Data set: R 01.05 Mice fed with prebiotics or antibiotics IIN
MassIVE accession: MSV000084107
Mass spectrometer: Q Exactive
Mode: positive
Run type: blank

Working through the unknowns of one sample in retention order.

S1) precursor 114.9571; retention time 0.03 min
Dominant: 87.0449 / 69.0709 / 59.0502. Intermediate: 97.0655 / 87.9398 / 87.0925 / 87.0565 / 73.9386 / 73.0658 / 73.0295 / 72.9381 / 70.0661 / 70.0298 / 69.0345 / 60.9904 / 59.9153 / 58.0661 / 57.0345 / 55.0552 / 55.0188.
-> No confident match or formula.

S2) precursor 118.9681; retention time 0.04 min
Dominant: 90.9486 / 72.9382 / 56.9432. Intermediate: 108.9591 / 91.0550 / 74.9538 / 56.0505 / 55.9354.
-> Reads as inorganic or metal-containing ion.

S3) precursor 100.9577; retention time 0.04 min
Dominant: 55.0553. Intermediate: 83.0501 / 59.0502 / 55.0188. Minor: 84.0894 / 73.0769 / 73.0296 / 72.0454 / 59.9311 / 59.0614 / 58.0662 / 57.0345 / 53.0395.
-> Unknown.
